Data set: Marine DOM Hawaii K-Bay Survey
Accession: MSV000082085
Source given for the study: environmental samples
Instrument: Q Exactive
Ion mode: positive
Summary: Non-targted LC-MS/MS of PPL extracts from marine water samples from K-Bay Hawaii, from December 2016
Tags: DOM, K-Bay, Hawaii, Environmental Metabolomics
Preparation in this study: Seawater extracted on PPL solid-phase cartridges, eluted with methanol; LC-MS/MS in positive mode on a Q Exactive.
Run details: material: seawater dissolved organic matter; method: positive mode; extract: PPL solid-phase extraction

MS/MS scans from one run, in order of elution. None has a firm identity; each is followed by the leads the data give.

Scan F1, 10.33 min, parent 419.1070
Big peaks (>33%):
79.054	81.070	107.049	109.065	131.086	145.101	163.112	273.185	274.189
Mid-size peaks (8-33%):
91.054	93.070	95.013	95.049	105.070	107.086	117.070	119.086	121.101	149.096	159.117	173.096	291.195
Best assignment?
By mass alone: 145.101 C11H13+, 131.086 C10H11+, 119.086 C9H11+, 81.070 C6H9+, 79.054 C6H7+. No formula scored well. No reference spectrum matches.

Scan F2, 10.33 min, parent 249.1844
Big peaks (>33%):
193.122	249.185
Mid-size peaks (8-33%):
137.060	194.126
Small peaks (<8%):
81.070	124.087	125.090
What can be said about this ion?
Precursor loses C4H8 to 193.122. Tentatively 3',5'-Bis(tert-butyl)-4'-hydroxyacetophenone, CC(=O)c1cc(C(C)(C)C)c(O)c(C(C)(C)C)c1 (C16H24O2, [M+H]+).
Chance of each structure for C16H24O2 [M+H]+: 0.69 3',5'-Bis(tert-butyl)-4'-hydroxyacetophenone, CC(=O)c1cc(C(C)(C)C)c(O)c(C(C)(C)C)c1; 0.06 methyl 3,5-ditert-butylbenzoate, COC(=O)c1cc(C(C)(C)C)cc(C(C)(C)C)c1; 0.04 3,5-ditert-butyl-2-methoxybenzaldehyde, COc1c(C=O)cc(C(C)(C)C)cc1C(C)(C)C; 0.21 something else

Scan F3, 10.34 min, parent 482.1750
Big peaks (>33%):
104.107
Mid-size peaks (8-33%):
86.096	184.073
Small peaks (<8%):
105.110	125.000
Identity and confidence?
By mass alone: 104.107 C5H14NO+, 86.096 C5H12N+. Often a marker: 104.107 (choline); isomers are possible. No formula scored well. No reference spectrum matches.

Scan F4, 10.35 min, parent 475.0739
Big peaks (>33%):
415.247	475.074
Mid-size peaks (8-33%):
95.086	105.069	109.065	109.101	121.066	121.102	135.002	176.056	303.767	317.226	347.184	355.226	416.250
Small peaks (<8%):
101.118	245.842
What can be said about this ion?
By mass alone: 121.102 C9H13+, 121.066 C8H9O+, 109.101 C8H13+, 95.086 C7H11+. No formula scored well. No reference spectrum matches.

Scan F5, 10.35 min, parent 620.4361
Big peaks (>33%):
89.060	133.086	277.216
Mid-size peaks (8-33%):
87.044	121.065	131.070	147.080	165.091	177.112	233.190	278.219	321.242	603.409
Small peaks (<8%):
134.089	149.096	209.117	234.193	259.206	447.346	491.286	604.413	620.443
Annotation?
Precursor loses NH3 to 603.409. Tentatively CCCCCCCCc1ccc(OCCOCCOCCOCCOCCOCCOCCOCCOCCO)cc1 or a related isomer (C32H58O10, [M+NH4]+).
Chance of each structure for C32H58O10 [M+NH4]+: 0.18 CCCCCCCCc1ccc(OCCOCCOCCOCCOCCOCCOCCOCCOCCO)cc1; 0.17 Igepal CA, CC(C)(C)CC(C)(C)c1ccc(OCCOCCOCCOCCOCCOCCOCCOCCOCCO)cc1; 0.65 something else

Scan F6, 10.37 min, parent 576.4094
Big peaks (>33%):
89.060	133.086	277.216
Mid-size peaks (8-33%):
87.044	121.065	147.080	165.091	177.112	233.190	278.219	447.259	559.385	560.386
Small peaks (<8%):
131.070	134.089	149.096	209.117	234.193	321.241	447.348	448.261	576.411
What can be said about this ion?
Precursor loses NH3 to 559.385. Tentatively Anapoe-X-114, CC(C)(C)CC(C)(C)c1ccc(OCCOCCOCCOCCOCCOCCOCCOCCO)cc1 (C30H54O9, [M+NH4]+).
Chance of each structure for C30H54O9 [M+NH4]+: 0.52 Anapoe-X-114, CC(C)(C)CC(C)(C)c1ccc(OCCOCCOCCOCCOCCOCCOCCOCCO)cc1; 0.11 CCCCCCCCc1ccc(OCCOCCOCCOCCOCCOCCOCCOCCO)cc1; 0.37 something else

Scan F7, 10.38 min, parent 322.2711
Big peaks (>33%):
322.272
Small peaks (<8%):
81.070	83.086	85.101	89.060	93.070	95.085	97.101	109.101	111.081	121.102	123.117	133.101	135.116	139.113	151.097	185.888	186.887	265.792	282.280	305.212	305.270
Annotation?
By mass alone: 121.102 C9H13+, 95.085 C7H11+, 89.060 C4H9O2+, 83.086 C6H11+, 81.070 C6H9+. Often a marker: 89.060 (polyethylene glycol unit); isomers are possible. No formula scored well. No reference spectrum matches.

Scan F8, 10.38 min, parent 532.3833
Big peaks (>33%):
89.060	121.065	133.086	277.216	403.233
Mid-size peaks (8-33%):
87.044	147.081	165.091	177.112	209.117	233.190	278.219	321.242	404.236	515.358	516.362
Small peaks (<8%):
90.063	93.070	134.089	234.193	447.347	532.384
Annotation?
Precursor loses NH3 to 515.358. Assigned ions: 403.233 C20H35O8+, 277.216 C18H29O2+, 165.091 C10H13O2+, 121.065 C8H9O+. Likely CC(C)(C)CC(C)(C)c1ccc(OCCOCCOCCOCCOCCOCCOCCO)cc1 (C28H50O8, [M+NH4]+). Class: Benzene and substituted derivatives.
Chance of each structure for C28H50O8 [M+NH4]+: 0.77 CC(C)(C)CC(C)(C)c1ccc(OCCOCCOCCOCCOCCOCCOCCO)cc1; 0.23 something else

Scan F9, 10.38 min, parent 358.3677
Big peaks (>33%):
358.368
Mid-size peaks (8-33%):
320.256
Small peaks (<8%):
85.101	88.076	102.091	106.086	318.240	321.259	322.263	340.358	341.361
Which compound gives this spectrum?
Precursor loses H2O to 340.358. Ion formula C22H48NO2+; adduct and structure open.

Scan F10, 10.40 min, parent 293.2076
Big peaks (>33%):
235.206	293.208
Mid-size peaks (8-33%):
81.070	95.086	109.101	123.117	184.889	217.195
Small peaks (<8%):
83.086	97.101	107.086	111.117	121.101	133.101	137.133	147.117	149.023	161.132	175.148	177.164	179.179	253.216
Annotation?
Tentative composition C16H30NaO3+. Another ion of the same compound would help confirm this.

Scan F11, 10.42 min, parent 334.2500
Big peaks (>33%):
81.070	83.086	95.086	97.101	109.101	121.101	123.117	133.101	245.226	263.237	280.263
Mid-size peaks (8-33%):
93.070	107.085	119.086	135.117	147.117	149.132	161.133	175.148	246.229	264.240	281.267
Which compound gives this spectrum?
By mass alone: 109.101 C8H13+, 97.101 C7H13+, 95.086 C7H11+, 83.086 C6H11+, 81.070 C6H9+. No formula scored well. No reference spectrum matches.

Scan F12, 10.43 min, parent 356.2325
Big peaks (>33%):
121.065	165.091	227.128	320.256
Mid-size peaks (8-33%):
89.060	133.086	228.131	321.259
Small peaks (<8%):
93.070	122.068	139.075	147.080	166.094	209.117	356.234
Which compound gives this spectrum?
Precursor loses HCl to 320.256. By mass alone: 93.070 C7H9+, 89.060 C4H9O2+. Often a marker: 89.060 (polyethylene glycol unit); isomers are possible. No formula scored well. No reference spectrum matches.

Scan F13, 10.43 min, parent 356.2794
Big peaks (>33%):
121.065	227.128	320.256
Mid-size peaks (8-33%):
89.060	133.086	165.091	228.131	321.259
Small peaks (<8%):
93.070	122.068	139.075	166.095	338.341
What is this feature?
Assigned ions: 227.128 C12H19O4+, 165.091 C10H13O2+, 121.065 C8H9O+. Ion formula C20H38NO4+; adduct and structure open.

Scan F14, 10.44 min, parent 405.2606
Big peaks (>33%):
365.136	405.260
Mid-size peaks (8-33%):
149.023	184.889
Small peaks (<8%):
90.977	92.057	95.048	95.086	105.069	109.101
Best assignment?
Tentative composition C22H38NaO5+. This scan alone may not settle the call.

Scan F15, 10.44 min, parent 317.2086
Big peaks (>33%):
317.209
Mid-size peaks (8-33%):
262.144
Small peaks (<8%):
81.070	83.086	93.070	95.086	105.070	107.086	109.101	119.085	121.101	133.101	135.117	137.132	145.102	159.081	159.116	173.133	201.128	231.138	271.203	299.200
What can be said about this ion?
C18H30NaO3+; most likely C18H30O3 as [M+Na]+. No structure assigned.

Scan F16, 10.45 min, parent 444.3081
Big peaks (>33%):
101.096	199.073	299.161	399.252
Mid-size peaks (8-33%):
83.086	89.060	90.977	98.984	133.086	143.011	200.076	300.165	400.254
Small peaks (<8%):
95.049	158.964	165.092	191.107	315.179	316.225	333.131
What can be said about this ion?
Precursor loses C2H7N to 399.252. Peaks explained: 399.252 C18H40O7P+, 299.161 C12H28O6P+, 199.073 C6H16O5P+, 101.096 C6H13O+. C20H47NO7P+; most likely C20H43O7P as [M+NH4]+. No structure assigned.
Chance of each structure for C20H43O7P [M+NH4]+: 0.10 CCCCCCOCCOP(=O)(OCCOCCCC)OCCOCCCC (in silico); 0.90 something else

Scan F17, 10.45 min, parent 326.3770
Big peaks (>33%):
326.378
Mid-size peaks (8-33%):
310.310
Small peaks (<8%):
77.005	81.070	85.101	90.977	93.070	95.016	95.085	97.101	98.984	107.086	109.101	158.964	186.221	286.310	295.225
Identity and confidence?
Tentative composition C22H48N+. This spectrum alone may not be enough to confirm it.

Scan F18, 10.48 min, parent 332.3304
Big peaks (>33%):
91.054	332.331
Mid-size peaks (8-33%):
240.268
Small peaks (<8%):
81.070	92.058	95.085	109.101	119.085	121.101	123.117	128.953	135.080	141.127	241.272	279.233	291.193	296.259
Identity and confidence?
Main product ions: 240.268 C16H34N+, 91.054 C7H7+. Likely Benzyl-dimethyl-tetradecylammonium, CCCCCCCCCCCCCC[N+](C)(C)Cc1ccccc1 or a close isomer (C23H42N, [M]+). Class: Benzene and substituted derivatives.
Chance of each structure for C23H42N [M]+: 0.90 Benzyl-dimethyl-tetradecylammonium, CCCCCCCCCCCCCC[N+](C)(C)Cc1ccccc1; 0.10 something else

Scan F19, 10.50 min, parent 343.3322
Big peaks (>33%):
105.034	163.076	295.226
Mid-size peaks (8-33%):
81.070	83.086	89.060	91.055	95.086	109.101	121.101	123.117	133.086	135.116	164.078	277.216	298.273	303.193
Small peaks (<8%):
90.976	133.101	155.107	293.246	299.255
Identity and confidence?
Precursor loses C2H7N to 298.273. By mass alone: 121.101 C9H13+, 109.101 C8H13+, 95.086 C7H11+, 83.086 C6H11+, 81.070 C6H9+. No formula scored well. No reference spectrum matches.

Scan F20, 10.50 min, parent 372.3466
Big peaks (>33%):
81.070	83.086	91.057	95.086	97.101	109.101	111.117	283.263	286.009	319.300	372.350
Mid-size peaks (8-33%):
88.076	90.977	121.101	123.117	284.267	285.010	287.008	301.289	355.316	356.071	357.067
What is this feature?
Main product ions: 97.101 C7H13+, 83.086 C6H11+. Ion formula C22H46NO3+; adduct and structure open.

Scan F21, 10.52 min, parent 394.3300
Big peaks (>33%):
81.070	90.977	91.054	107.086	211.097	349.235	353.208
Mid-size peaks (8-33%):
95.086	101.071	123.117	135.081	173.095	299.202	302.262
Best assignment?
By mass alone: 107.086 C8H11+, 101.071 C4H9N2O+, 95.086 C7H11+, 91.054 C7H7+, 81.070 C6H9+. Often a marker: 91.054 (benzyl or tropylium); isomers are possible. No formula scored well. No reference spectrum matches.

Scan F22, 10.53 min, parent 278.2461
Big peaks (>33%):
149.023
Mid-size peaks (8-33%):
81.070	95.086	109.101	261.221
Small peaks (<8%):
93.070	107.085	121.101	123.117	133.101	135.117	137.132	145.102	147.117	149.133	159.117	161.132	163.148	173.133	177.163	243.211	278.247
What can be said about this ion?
Precursor loses NH3 to 261.221. Tentative composition C18H32NO+. Much of the strong signal is not assigned to this ion.
